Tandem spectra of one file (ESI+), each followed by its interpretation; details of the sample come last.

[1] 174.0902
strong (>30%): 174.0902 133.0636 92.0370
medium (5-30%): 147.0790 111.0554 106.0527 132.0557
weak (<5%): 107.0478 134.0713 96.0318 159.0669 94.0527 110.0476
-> Losses from the precursor: HCN to 147.0790. No confident formula. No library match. RT 7.5 min.

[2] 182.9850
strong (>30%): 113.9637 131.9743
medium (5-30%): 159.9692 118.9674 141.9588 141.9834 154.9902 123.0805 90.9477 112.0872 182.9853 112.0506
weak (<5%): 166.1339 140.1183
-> Likely inorganic or metal-containing ion. A better scan would help confirm this. Estimated probability 0.78. RT 8.0 min.

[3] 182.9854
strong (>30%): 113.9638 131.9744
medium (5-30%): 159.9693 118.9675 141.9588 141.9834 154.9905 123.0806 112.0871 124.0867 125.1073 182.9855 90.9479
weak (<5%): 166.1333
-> No confident formula. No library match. RT 7.8 min.

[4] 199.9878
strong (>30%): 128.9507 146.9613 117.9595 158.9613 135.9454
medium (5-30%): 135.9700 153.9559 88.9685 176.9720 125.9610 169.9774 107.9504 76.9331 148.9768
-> Likely inorganic or metal-containing ion. Estimated probability 0.80. RT 8.2 min.

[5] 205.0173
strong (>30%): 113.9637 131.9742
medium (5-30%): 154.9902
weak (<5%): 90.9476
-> Likely inorganic or metal-containing ion. Estimated probability 0.80. RT 8.2 min.

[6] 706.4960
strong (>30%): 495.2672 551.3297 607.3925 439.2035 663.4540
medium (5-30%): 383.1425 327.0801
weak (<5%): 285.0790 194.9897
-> Candidate ion formulas, none certain: C44H69NO4P+ (score 0.14, explains 96%). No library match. RT 7.3 min.

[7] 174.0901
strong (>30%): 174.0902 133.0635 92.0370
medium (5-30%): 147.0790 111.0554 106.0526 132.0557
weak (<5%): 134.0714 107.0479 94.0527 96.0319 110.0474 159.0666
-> Losses from the precursor: HCN to 147.0790. No confident formula. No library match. RT 7.9 min.

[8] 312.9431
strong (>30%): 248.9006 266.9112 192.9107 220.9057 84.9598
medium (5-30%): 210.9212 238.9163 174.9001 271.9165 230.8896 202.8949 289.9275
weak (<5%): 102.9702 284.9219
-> Likely inorganic or metal-containing ion. Estimated probability 0.80. RT 8.2 min.

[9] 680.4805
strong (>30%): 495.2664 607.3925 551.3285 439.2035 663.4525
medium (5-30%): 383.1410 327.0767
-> [M+NH4]+ of C42H63O4P, probably Tris(2,4-di-tert-butylphenyl)phosphate, CC(C)(C)c1ccc(OP(=O)(Oc2ccc(C(C)(C)C)cc2C(C)(C)C)Oc2ccc(C(C)(C)C)cc2C(C)(C)C)c(C(C)(C)C)c1. Class: Organic phosphoric acids and derivatives. Estimated probability 0.84. RT 7.2 min.
Peak formulas, by exact mass: 663.4525: C42H64O4P+ | 607.3925: C38H56O4P+ | 551.3285: C34H48O4P+ | 495.2664: C30H40O4P+ | 439.2035: C26H32O4P+ | 383.1410: C22H24O4P+
Structure candidates for C42H63O4P [M+NH4]+, most likely first: Tris(2,4-di-tert-butylphenyl)phosphate, CC(C)(C)c1ccc(OP(=O)(Oc2ccc(C(C)(C)C)cc2C(C)(C)C)Oc2ccc(C(C)(C)C)cc2C(C)(C)C)c(C(C)(C)C)c1: 0.84 | not listed: 0.16

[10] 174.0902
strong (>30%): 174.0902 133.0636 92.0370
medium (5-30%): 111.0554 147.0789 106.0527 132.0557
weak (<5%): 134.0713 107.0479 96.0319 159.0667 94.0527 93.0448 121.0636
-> No confident formula. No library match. RT 7.4 min.

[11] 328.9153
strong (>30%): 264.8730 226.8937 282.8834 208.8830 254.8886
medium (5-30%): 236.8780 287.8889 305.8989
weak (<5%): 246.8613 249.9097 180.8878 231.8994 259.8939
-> Likely inorganic or metal-containing ion. Estimated probability 0.80. RT 8.1 min.

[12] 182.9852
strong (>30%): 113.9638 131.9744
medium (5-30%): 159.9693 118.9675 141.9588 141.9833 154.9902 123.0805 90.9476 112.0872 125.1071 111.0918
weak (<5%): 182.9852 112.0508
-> Losses from the precursor: CO to 154.9902. No confident formula. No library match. RT 7.7 min.

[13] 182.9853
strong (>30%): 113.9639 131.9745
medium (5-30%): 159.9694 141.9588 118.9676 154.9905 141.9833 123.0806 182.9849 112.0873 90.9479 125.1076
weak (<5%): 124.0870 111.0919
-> Losses from the precursor: CO to 154.9905. No confident formula. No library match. RT 7.3 min.

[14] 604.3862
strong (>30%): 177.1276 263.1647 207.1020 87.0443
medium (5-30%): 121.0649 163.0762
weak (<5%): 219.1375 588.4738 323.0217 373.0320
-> [M+NH4]+ of C34H50O8, probably Cc1cc(CCC(=O)OCCOCCOCCOC(=O)CCc2cc(C)c(O)c(C(C)(C)C)c2)cc(C(C)(C)C)c1O. Class: Benzene and substituted derivatives. Estimated probability 0.85. RT 7.4 min.
Peak formulas, by exact mass: 263.1647: C16H23O3+ | 219.1375: C14H19O2+ | 207.1020: C12H15O3+ | 177.1276: C12H17O+ | 163.0762: C10H11O2+ | 121.0649: C8H9O+ | 87.0443: C4H7O2+
Structure candidates for C34H50O8 [M+NH4]+, most likely first: Cc1cc(CCC(=O)OCCOCCOCCOC(=O)CCc2cc(C)c(O)c(C(C)(C)C)c2)cc(C(C)(C)C)c1O: 0.85 | not listed: 0.15

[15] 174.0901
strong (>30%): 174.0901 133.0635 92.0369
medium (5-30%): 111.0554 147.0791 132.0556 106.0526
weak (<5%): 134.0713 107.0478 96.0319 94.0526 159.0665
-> No confident formula. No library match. RT 7.8 min.

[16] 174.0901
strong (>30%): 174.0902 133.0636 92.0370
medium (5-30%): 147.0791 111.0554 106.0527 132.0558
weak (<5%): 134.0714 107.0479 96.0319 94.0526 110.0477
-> Losses from the precursor: HCN to 147.0791. No confident formula. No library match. RT 7.5 min.

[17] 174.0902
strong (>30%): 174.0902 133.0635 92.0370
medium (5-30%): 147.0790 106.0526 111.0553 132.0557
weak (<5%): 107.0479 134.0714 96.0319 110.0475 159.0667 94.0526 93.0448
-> Losses from the precursor: HCN to 147.0790. No confident formula. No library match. RT 7.7 min.

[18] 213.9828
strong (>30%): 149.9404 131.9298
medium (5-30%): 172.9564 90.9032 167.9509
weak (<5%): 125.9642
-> Likely inorganic or metal-containing ion. Estimated probability 0.80. RT 8.1 min.

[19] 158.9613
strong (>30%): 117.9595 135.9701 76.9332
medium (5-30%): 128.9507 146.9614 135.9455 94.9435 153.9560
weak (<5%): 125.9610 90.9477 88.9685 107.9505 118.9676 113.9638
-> Likely inorganic or metal-containing ion. Estimated probability 0.80. RT 8.2 min.

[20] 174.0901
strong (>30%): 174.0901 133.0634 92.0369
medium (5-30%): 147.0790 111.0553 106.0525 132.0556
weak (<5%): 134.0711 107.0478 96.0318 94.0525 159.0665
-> Losses from the precursor: HCN to 147.0790. No confident formula. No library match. RT 8.1 min.

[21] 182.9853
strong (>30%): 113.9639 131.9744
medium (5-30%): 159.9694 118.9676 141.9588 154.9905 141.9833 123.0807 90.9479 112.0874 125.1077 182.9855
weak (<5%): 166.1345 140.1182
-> Losses from the precursor: CO to 154.9905. No confident formula. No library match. RT 7.4 min.

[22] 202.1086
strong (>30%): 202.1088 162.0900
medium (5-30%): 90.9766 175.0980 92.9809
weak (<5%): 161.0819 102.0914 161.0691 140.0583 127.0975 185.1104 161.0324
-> Tentative composition C10H12N5+. Estimated probability 0.62. RT 8.1 min.
Peak formulas, by exact mass: 202.1088: precursor | 175.0980: C9H11N4+ | 162.0900: C8H10N4+• | 161.0819: C8H9N4+

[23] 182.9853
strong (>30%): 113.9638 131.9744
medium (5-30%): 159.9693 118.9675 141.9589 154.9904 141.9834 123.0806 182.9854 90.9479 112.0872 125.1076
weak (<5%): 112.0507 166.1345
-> Losses from the precursor: CO to 154.9904. No confident formula. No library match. RT 7.6 min.

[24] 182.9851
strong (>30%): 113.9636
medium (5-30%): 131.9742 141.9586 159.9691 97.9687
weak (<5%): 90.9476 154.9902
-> Likely inorganic or metal-containing ion. Estimated probability 0.80. RT 8.2 min.

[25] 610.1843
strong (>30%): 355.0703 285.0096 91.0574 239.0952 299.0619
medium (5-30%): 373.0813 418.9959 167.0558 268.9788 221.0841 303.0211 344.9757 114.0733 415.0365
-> Likely siloxane background ion. Estimated probability 0.95. RT 7.8 min.

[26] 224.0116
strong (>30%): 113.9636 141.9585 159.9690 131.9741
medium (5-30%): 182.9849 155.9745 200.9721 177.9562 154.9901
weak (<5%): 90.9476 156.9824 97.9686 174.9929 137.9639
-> Likely inorganic or metal-containing ion. Estimated probability 0.80. RT 8.1 min.

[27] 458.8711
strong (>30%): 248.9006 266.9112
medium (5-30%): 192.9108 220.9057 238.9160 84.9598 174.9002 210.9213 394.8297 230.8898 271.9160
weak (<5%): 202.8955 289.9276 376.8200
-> Likely inorganic or metal-containing ion. Estimated probability 0.80. RT 8.2 min.

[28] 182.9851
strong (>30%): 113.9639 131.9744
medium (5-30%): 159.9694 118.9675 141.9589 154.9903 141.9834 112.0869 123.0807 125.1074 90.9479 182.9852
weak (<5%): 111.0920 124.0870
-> Likely inorganic or metal-containing ion. A better scan would help confirm this. Estimated probability 0.78. RT 7.9 min.

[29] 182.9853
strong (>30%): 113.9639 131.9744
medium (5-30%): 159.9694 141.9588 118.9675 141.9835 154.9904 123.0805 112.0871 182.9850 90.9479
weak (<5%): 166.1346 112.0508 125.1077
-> Losses from the precursor: CO to 154.9904. No confident formula. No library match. RT 7.5 min.

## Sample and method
Acquired on: Q Exactive
Run type: blank
Title: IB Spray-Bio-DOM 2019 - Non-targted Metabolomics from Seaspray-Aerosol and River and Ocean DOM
